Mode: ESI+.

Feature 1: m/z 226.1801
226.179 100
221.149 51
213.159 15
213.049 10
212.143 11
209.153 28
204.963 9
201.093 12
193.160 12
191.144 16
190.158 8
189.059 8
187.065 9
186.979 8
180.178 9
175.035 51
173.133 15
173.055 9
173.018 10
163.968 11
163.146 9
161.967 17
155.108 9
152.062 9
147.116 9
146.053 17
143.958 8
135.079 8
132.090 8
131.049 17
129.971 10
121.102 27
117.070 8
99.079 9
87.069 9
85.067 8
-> Ion formula probably C13H24NO2+. Much of the strong signal is not assigned to this ion. Retention 10.1 min.

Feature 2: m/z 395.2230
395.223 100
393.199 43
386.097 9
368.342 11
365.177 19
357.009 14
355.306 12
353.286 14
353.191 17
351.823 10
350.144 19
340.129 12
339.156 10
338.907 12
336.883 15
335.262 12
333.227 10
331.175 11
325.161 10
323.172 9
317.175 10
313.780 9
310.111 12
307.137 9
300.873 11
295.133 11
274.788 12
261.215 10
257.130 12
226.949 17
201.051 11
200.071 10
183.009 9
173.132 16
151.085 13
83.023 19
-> Losses from the precursor: C6H6 to 317.175. Fragments with one fitting formula: 173.132 C13H17+. No formula scored well. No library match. Retention 10.3 min.

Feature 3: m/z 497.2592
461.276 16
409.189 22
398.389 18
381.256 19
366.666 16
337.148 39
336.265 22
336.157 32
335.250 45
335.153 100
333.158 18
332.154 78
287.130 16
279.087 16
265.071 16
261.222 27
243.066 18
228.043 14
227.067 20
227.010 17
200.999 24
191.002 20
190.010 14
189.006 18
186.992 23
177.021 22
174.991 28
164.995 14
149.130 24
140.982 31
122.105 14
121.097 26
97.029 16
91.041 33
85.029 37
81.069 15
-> Fragments with one fitting formula: 121.097 C4H13N2O2+, 97.029 C5H5O2+. No formula scored well. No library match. Retention 11.2 min.

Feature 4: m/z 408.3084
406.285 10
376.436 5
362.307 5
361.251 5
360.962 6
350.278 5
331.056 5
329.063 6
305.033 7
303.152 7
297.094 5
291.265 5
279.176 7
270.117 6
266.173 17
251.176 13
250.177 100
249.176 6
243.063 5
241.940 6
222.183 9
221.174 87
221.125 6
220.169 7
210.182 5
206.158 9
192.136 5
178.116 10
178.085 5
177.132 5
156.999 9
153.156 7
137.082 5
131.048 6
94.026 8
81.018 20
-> Ion formula probably C22H43NNaO4+. Confidence 0.65. Retention 10.1 min.
Annotated peaks: 81.018 CH5O4+ | 94.026 C3H5NNaO+ | 131.048 C9H7O+ | 192.136 C10H19NNaO+ | 210.182 C11H25NNaO+ | 220.169 C14H22NO+ | 221.174 C11H25O4+ | 222.183 C12H25NNaO+ | 250.177 C13H25NNaO2+ | 266.173 C13H25NNaO3+ | 291.265 C18H36NaO+

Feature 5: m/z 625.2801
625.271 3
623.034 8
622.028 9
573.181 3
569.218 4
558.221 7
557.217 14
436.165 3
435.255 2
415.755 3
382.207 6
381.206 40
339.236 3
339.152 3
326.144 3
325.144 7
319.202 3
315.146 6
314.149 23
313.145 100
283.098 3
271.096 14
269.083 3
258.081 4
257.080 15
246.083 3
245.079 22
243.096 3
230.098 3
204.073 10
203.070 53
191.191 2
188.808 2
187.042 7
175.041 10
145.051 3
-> Composition C38H41O8+; not identified further. Retention 9.6 min.

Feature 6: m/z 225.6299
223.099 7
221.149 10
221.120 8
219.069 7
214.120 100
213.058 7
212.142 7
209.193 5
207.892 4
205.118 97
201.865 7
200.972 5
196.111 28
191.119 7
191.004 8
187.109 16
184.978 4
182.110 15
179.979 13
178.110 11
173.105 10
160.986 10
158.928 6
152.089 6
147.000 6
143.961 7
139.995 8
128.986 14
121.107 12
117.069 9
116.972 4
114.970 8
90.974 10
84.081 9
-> No formula scored well. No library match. Retention 9.8 min.

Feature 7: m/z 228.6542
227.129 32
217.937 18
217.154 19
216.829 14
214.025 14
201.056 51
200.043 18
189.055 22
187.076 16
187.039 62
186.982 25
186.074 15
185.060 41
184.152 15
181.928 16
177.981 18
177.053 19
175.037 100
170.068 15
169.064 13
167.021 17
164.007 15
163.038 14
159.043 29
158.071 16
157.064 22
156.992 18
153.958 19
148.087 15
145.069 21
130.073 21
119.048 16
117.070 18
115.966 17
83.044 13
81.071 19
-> No formula scored well. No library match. Retention 10.5 min.

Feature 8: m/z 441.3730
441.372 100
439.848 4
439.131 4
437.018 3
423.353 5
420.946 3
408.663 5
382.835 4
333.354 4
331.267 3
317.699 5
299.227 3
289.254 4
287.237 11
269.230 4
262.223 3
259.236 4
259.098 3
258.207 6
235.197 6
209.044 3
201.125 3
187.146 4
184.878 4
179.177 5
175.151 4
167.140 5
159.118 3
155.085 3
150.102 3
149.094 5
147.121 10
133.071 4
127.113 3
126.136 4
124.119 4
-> Ion formula probably C30H49O2+. Retention 10.8 min.

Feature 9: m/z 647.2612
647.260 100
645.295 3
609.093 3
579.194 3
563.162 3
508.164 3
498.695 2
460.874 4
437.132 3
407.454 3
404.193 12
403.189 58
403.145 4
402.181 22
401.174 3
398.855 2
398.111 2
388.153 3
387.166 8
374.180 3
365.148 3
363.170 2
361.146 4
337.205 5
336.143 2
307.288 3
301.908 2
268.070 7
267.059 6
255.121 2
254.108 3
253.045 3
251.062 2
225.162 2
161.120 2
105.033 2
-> C38H40NaO8+; most likely C38H40O8 as [M+Na]+. No structure assigned. Class: Coumarins and derivatives. A better scan would help confirm this. Confidence 0.91. Retention 9.6 min.
Annotated peaks: 105.033 C7H5O+ | 255.121 C13H19O5+ | 268.070 C14H13NaO4+• | 401.174 C26H25O4+ | 403.189 C26H27O4+ | 647.260 precursor
Possible structures for C38H40O8 [M+Na]+ (probability): C=CC(C)(C)c1cc2c(OC3c4c(ccc5ccc(=O)oc45)OC(C)(C)C3O)c3c(c(C(C)(C)C=C)c2oc1=O)OC(C)(C)C=C3, p=0.27 | other, p=0.73

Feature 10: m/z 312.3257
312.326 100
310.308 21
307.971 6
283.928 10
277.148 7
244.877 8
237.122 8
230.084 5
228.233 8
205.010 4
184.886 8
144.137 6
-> Ion formula probably C20H42NO+. Retention 11.3 min.

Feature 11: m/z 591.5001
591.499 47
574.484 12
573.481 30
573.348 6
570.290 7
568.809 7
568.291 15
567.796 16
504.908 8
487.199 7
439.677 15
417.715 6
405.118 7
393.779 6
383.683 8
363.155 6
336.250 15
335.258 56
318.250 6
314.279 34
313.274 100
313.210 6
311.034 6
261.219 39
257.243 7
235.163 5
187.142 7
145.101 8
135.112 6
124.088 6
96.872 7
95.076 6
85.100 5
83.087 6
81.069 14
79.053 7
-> Fragments with one fitting formula: 145.101 C11H13+, 135.112 C5H15N2O2+. No formula scored well. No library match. Retention 11.5 min.

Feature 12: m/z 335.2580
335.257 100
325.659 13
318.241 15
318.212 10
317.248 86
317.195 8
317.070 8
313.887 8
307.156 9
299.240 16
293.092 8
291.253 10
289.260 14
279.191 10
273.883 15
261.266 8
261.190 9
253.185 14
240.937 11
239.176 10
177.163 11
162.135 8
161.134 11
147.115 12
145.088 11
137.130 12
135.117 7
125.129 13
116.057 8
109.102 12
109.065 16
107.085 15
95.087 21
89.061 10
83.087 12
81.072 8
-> Composition C21H35O3+; not identified further. Retention 9.7 min.

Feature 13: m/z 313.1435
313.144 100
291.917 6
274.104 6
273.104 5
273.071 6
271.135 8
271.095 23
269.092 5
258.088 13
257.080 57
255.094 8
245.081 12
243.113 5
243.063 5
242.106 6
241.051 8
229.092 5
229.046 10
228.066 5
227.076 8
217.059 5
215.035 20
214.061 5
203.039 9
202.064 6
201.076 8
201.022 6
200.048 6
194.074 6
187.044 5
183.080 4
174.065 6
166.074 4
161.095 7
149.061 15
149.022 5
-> C19H21O4+; most likely C19H20O4 as [M+H]+. No structure assigned. Retention 9.3 min.

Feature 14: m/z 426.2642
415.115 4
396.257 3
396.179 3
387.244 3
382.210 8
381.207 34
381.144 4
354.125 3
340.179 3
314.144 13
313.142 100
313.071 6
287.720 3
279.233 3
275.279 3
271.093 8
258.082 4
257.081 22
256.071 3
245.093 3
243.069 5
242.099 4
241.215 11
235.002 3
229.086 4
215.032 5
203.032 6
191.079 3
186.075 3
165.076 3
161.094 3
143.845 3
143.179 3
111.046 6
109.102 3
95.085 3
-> Ion formula probably C26H36NO4+. A better scan would help confirm this. Confidence 0.71. Retention 9.4 min.
Annotated peaks: 229.086 C14H13O3+ | 241.215 C15H29O2+ | 257.081 C15H13O4+ | 313.142 C19H21O4+ | 381.207 C24H29O4+

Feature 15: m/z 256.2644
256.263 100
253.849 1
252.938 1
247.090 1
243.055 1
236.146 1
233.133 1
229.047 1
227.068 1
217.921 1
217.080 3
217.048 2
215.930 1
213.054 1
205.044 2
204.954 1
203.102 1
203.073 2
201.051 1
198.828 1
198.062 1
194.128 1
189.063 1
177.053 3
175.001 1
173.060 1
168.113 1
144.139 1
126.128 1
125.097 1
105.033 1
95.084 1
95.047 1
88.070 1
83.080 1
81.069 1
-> Ion formula probably C16H34NO+. A better scan would help confirm this. Retention 9.1 min.

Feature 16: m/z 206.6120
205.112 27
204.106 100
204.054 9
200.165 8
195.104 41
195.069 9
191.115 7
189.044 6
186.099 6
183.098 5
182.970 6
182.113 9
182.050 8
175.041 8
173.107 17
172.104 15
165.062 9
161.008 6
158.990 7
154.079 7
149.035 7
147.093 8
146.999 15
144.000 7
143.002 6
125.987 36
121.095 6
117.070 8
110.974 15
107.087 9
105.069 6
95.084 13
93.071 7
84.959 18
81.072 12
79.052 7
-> No formula scored well. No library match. Retention 9.2 min.

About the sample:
Sample origin: Citrus sinensis
Acquired on: maXis 4G
Preparation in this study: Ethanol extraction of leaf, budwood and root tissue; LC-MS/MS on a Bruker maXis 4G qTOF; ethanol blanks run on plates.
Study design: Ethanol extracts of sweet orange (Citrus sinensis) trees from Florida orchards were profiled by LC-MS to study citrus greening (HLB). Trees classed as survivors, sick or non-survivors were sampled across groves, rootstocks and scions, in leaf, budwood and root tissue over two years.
Health: Non-Survivor
Disease rating: 1
Genotype: rootstock Sour Orange
Setting: orchard grove
Material: Budwood
Extract: ethanol
Strain: Parson Brown scion
Data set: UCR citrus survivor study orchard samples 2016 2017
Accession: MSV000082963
